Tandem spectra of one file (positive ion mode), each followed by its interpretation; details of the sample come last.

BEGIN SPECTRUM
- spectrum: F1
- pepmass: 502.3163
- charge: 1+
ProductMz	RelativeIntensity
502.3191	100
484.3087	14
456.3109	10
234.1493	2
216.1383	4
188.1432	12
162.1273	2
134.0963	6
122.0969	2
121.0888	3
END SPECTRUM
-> Ion formula probably C29H44NO6+. It comes off at 186 s.
Peak formulas, by exact mass: m/z 502.3191 C29H44NO6+ (precursor); m/z 456.3109 C28H42NO4+; m/z 234.1493 C14H20NO2+; m/z 216.1383 C14H18NO+; m/z 188.1432 C13H18N+; m/z 162.1273 C11H16N+; m/z 134.0963 C9H12N+; m/z 122.0969 C8H12N+

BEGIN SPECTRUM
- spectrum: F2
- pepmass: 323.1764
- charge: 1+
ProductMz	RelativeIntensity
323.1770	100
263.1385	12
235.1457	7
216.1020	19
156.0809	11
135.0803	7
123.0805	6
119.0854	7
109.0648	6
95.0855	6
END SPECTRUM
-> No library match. No formula scored well. Low-mass fragments fit 156.0809 C11H10N+, 119.0854 C9H11+, 109.0648 C7H9O+, 95.0855 C7H11+. It comes off at 204 s.

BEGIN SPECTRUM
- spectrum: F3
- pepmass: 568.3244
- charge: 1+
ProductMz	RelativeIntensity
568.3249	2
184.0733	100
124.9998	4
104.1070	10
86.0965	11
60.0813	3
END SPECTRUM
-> Tentatively the lipid PC 18:1;O2 (C26H50NO10P, [M+H]+). It comes off at 232 s.
Peak formulas, by exact mass: m/z 568.3249 C26H51NO10P+ (precursor); m/z 184.0733 C5H15NO4P+; m/z 124.9998 C2H6O4P+; m/z 104.1070 C5H14NO+; m/z 86.0965 C5H12N+

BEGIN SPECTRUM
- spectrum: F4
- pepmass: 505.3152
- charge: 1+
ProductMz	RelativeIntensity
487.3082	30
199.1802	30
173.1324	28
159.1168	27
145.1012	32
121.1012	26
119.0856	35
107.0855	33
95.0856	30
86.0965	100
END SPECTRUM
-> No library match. Ranked ion formulas (unconfirmed): C28H42N4NaO3+, score 0.14. Low-mass fragments fit 119.0856 C9H11+, 107.0855 C8H11+, 95.0856 C7H11+, 86.0965 C5H12N+. It comes off at 230 s.

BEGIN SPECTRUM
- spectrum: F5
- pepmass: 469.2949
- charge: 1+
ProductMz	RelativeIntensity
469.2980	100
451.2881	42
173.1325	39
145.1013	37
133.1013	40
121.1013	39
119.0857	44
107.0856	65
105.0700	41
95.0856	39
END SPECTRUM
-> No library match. No formula scored well. Low-mass fragments fit 119.0857 C9H11+, 107.0856 C8H11+, 105.0700 C8H9+, 95.0856 C7H11+. It comes off at 208 s.

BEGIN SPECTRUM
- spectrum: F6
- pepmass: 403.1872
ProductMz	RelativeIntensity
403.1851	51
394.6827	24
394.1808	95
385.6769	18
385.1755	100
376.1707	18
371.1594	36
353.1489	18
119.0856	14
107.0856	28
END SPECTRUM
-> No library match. No formula scored well. Precursor loses H2O to 385.1755. Low-mass fragments fit 119.0856 C9H11+, 107.0856 C8H11+. It comes off at 165 s.

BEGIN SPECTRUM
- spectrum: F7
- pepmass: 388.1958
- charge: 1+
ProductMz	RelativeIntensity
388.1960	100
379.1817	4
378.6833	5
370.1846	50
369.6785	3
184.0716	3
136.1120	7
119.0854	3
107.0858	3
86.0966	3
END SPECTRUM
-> Ion formula probably C18H30NO8+. This spectrum alone may not be enough to confirm it. It comes off at 170 s.

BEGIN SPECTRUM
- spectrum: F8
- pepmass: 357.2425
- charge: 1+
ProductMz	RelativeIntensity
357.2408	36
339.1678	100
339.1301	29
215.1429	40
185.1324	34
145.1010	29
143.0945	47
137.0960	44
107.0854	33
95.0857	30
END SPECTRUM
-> Ion formula probably C23H33O3+. It comes off at 198 s.
Peak formulas, by exact mass: m/z 357.2408 C23H33O3+ (precursor); m/z 215.1429 C15H19O+; m/z 185.1324 C14H17+; m/z 137.0960 C9H13O+; m/z 107.0854 C8H11+; m/z 95.0857 C7H11+
Candidates for C23H32O3 [M+H]+, with the chance of each: 7% 16-Dehydropregnenolone acetate, CC(=O)OC1CCC2(C)C(=CCC3C2CCC2(C)C(C(C)=O)=CCC32)C1; 4% 3-Methoxypregna-3,5-diene-21,17alpha-carbolactone, COC1=CC2=CCC3C(CCC4(C)C3CCC43CCC(=O)O3)C2(C)CC1; 4% C=C1CC2C3CC=C4C=C(OC)CCC4(C)C3CCC2(C)C1(O)C(C)=O; 85% none of these

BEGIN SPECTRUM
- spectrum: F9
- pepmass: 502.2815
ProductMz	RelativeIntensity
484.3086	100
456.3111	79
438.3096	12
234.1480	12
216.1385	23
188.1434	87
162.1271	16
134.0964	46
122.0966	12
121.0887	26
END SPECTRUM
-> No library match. No formula scored well. Low-mass fragments fit 134.0964 C9H12N+, 122.0966 C8H12N+. It comes off at 186 s.

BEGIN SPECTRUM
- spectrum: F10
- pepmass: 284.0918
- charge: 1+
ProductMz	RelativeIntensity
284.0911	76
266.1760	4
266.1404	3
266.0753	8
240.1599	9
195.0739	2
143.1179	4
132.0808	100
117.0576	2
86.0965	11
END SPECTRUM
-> Likely formula C16H13NO4 ([M+H]+, ion C16H14NO4+). It comes off at 161 s.
Peak formulas, by exact mass: m/z 284.0911 C16H14NO4+ (precursor); m/z 132.0808 C9H10N+

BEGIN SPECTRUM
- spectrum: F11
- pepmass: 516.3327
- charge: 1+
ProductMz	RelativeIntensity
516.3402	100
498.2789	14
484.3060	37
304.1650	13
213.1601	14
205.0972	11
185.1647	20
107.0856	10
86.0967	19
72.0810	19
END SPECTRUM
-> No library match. No formula scored well. Precursor loses CH4O to 484.3060. Low-mass fragments fit 107.0856 C8H11+, 86.0967 C5H12N+, 72.0810 C4H10N+. It comes off at 210 s.

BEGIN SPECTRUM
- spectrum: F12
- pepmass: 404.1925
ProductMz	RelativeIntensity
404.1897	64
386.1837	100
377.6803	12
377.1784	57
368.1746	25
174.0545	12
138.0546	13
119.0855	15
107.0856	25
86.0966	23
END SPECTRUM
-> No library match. No formula scored well. Low-mass fragments fit 138.0546 C7H8NO2+, 119.0855 C9H11+, 107.0856 C8H11+, 86.0966 C5H12N+. It comes off at 152 s.

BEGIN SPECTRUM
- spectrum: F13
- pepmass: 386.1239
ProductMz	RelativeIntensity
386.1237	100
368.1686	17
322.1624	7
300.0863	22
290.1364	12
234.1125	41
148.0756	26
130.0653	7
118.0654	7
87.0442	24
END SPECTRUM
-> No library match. No formula scored well. Low-mass fragments fit 130.0653 C9H8N+, 118.0654 C8H8N+, 87.0442 C4H7O2+. It comes off at 137 s.

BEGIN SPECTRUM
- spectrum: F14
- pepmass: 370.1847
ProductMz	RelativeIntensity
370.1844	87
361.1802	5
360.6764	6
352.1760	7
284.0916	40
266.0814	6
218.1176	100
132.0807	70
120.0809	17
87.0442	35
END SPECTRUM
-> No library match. No formula scored well. Low-mass fragments fit 132.0807 C9H10N+, 120.0809 C8H10N+, 87.0442 C4H7O2+. It comes off at 159 s.

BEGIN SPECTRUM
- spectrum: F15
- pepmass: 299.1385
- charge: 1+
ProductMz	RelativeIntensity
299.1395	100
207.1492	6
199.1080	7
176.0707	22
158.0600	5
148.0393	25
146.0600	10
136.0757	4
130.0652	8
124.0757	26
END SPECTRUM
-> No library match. Ranked ion formulas (unconfirmed): C17H19N2O3+, score 0.34. Low-mass fragments fit 136.0757 C8H10NO+, 130.0652 C9H8N+, 124.0757 C7H10NO+. It comes off at 143 s.

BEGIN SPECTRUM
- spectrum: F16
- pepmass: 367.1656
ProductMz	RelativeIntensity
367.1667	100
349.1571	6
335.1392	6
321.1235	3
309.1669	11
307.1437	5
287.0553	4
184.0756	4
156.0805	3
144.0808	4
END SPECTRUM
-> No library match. No formula scored well. Precursor loses CH4O to 335.1392, C2H6O to 321.1235, C2H4O2 to 307.1437. Low-mass fragments fit 156.0805 C11H10N+, 144.0808 C10H10N+. It comes off at 168 s.

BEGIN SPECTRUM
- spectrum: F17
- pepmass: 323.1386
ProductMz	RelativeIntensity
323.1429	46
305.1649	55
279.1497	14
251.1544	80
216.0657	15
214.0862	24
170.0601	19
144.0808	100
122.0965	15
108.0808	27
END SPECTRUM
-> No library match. No formula scored well. Precursor loses CO2 to 279.1497. Low-mass fragments fit 144.0808 C10H10N+, 122.0965 C8H12N+, 108.0808 C7H10N+. It comes off at 167 s.

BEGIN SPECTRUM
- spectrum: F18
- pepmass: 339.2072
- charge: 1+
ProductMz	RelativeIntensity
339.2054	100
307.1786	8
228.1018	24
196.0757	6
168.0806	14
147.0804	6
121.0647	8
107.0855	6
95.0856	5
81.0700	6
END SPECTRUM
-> Ion formula probably C21H27N2O2+. Another ion of the same compound would help confirm this. It comes off at 226 s.
Peak formulas, by exact mass: m/z 339.2054 C21H27N2O2+ (precursor); m/z 228.1018 C14H14NO2+; m/z 196.0757 C13H10NO+; m/z 168.0806 C12H10N+; m/z 147.0804 C10H11O+; m/z 121.0647 C8H9O+; m/z 107.0855 C8H11+; m/z 95.0856 C7H11+; m/z 81.0700 C6H9+

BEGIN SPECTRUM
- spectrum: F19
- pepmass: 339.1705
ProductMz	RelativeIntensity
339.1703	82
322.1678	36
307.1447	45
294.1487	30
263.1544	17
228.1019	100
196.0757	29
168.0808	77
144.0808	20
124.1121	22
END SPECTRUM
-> Likely formula C20H22N2O3 ([M+H]+, ion C20H23N2O3+). It comes off at 224 s.
Peak formulas, by exact mass: m/z 339.1703 C20H23N2O3+ (precursor); m/z 322.1678 C20H22N2O2+•; m/z 307.1447 C19H19N2O2+; m/z 294.1487 C19H20NO2+; m/z 263.1544 C18H19N2+; m/z 228.1019 C14H14NO2+; m/z 196.0757 C13H10NO+; m/z 168.0808 C12H10N+; m/z 144.0808 C10H10N+; m/z 124.1121 C8H14N+
Candidates for C20H22N2O3 [M+H]+, with the chance of each: 7% CC=C1C[N+]2([O-])CCc3c4n(c5ccccc35)C(C(=O)OC)C1CC42; 5% CC=C1C[N+]2([O-])CCC34C(=Nc5ccccc53)C2CC1C4C(=O)OC; 5% Condylocarpine N-oxide, CC=C1C2CC[N+]3([O-])CCC4(C(=Nc5ccccc54)C2C(=O)OC)C13; 83% none of these

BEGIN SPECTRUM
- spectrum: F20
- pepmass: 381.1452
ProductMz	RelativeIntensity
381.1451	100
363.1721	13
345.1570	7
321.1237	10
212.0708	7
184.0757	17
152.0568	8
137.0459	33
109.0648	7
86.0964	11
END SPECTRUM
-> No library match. No formula scored well. Precursor loses C2H4O2 to 321.1237. Low-mass fragments fit 137.0459 C5H5N4O+, 109.0648 C7H9O+, 86.0964 C5H12N+. It comes off at 175 s.

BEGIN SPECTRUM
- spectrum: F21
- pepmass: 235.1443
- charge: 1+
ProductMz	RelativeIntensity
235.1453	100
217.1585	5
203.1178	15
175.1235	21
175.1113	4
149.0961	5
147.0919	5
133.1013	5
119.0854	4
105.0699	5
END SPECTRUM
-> Ion formula probably C13H19N2O2+. Another ion of the same compound would help confirm this. It comes off at 138 s.
Peak formulas, by exact mass: m/z 235.1453 C13H19N2O2+ (precursor); m/z 203.1178 C12H15N2O+; m/z 175.1235 C11H15N2+; m/z 175.1113 C12H15O+; m/z 149.0961 C10H13O+; m/z 147.0919 C9H11N2+; m/z 119.0854 C9H11+; m/z 105.0699 C8H9+

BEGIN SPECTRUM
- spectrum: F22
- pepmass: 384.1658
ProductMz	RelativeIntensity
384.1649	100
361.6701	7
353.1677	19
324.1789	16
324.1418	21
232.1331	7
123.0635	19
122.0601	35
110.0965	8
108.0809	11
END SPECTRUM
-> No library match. No formula scored well. Low-mass fragments fit 122.0601 C7H8NO+, 110.0965 C7H12N+, 108.0809 C7H10N+. It comes off at 186 s.

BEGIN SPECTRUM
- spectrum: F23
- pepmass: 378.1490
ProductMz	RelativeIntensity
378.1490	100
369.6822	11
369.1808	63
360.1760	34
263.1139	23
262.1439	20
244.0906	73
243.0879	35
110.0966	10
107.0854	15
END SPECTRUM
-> Ion formula probably C17H21N4O6+. What was isolated is the M+1 isotope of that ion. It comes off at 152 s.

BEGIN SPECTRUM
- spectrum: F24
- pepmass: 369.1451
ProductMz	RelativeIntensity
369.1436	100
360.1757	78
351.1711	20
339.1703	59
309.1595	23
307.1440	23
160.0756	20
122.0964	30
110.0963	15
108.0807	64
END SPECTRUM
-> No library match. No formula scored well. Low-mass fragments fit 122.0964 C8H12N+, 110.0963 C7H12N+, 108.0807 C7H10N+. It comes off at 181 s.

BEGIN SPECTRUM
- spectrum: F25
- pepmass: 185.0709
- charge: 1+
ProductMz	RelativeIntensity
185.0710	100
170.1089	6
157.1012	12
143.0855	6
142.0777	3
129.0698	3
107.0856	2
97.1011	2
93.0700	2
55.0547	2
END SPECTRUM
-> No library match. No formula scored well. Low-mass fragments fit 129.0698 C10H9+, 107.0856 C8H11+, 97.1011 C7H13+, 93.0700 C7H9+, 55.0547 C4H7+. It comes off at 224 s.

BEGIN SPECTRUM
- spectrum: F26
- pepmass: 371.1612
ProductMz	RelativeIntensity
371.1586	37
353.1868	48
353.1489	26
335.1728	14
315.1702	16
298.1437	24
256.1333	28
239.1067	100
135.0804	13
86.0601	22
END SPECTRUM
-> Ion formula probably C20H23N2O5+. This scan alone may not settle the call. It comes off at 196 s.
Peak formulas, by exact mass: m/z 371.1586 C20H23N2O5+ (precursor); m/z 353.1489 C20H21N2O4+; m/z 315.1702 C18H23N2O3+; m/z 298.1437 C18H20NO3+; m/z 256.1333 C16H18NO2+; m/z 239.1067 C16H15O2+; m/z 86.0601 C4H8NO+

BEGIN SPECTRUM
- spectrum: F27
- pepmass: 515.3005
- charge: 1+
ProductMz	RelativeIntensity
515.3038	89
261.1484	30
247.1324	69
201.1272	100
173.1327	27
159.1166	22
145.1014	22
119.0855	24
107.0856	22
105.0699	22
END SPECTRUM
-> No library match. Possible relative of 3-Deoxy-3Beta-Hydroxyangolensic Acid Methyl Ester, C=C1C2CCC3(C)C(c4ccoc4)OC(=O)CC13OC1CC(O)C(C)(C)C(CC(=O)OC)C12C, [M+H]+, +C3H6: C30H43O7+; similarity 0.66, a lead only. Ranked ion formulas (unconfirmed): C30H43O7+, score 0.88. The first would be C30H42O7 as [M+H]+. If C30H43O7+: assigned ions: 261.1484 C16H21O3+, 247.1324 C15H19O3+, 201.1272 C14H17O+, 119.0855 C9H11+, 107.0856 C8H11+, 105.0699 C8H9+. It comes off at 220 s.

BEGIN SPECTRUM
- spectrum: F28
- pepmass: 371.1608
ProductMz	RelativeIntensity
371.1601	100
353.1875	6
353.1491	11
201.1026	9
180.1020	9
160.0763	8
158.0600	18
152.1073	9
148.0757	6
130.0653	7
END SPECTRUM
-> Ion formula probably C20H23N2O5+. It comes off at 170 s.
Peak formulas, by exact mass: m/z 371.1601 C20H23N2O5+ (precursor); m/z 353.1491 C20H21N2O4+; m/z 201.1026 C12H13N2O+; m/z 180.1020 C10H14NO2+; m/z 160.0763 C10H10NO+; m/z 158.0600 C10H8NO+; m/z 152.1073 C9H14NO+; m/z 148.0757 C9H10NO+; m/z 130.0653 C9H8N+

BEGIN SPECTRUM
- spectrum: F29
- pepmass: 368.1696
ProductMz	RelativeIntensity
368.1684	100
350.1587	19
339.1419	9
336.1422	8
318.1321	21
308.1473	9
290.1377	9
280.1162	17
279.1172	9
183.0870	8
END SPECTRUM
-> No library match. No formula scored well. Precursor loses H2O to 350.1587, C2H4O2 to 308.1473. It comes off at 193 s.

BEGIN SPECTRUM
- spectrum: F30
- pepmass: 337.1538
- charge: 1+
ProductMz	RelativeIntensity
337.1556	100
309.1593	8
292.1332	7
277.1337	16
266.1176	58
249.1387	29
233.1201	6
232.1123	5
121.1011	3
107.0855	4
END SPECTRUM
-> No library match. Ranked ion formulas (unconfirmed): C20H21N2O3+, score 0.20. Precursor loses CO to 309.1593, CH3NO to 292.1332, C2H4O2 to 277.1337. Low-mass fragments fit 107.0855 C8H11+. It comes off at 199 s.

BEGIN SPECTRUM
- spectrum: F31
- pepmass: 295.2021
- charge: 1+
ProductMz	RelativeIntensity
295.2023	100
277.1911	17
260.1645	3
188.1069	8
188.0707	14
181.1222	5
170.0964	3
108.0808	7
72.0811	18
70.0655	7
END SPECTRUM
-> Ion formula probably C16H27N2O3+. It comes off at 184 s.
Peak formulas, by exact mass: m/z 295.2023 C16H27N2O3+ (precursor); m/z 277.1911 C16H25N2O2+; m/z 260.1645 C16H22NO2+; m/z 181.1222 C11H17O2+; m/z 108.0808 C7H10N+; m/z 72.0811 C4H10N+; m/z 70.0655 C4H8N+

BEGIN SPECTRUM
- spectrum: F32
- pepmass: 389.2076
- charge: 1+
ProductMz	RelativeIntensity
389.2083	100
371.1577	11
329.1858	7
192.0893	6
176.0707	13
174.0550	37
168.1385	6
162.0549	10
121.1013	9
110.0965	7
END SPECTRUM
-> Ion formula probably C21H29N2O5+. It comes off at 143 s.
Peak formulas, by exact mass: m/z 389.2083 C21H29N2O5+ (precursor); m/z 329.1858 C19H25N2O3+; m/z 192.0893 C10H12N2O2+•; m/z 176.0707 C10H10NO2+; m/z 174.0550 C10H8NO2+; m/z 168.1385 C10H18NO+; m/z 162.0549 C9H8NO2+; m/z 110.0965 C7H12N+

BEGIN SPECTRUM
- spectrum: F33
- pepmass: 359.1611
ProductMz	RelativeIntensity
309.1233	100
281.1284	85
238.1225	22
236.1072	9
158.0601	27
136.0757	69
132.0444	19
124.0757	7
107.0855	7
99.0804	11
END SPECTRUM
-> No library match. Ranked ion formulas (unconfirmed): C19H23N2O5+, score 0.15. Low-mass fragments fit 136.0757 C8H10NO+, 124.0757 C7H10NO+, 107.0855 C8H11+, 99.0804 C6H11O+. It comes off at 217 s.

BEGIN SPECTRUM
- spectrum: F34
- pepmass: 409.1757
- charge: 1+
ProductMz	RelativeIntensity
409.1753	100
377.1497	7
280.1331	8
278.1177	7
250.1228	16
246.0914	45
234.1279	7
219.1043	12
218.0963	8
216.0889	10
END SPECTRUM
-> Ion formula probably C23H25N2O5+. It comes off at 199 s.
Peak formulas, by exact mass: m/z 409.1753 C23H25N2O5+ (precursor); m/z 377.1497 C22H21N2O4+; m/z 280.1331 C18H18NO2+; m/z 278.1177 C18H16NO2+; m/z 250.1228 C17H16NO+; m/z 246.0914 C17H12NO+; m/z 234.1279 C17H16N+; m/z 219.1043 C16H13N+•; m/z 218.0963 C16H12N+; m/z 216.0889 C12H12N2O2+•
Candidates for C23H24N2O5 [M+H]+, with the chance of each: 19% COc1cc2c3c4c(c(COC(C)=O)c5c3n(c2cc1OC)C(=O)CC5)CNCC4; 81% none of these

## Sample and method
Source given for the study: environmental samples
Instrument: Q Exactive
Preparation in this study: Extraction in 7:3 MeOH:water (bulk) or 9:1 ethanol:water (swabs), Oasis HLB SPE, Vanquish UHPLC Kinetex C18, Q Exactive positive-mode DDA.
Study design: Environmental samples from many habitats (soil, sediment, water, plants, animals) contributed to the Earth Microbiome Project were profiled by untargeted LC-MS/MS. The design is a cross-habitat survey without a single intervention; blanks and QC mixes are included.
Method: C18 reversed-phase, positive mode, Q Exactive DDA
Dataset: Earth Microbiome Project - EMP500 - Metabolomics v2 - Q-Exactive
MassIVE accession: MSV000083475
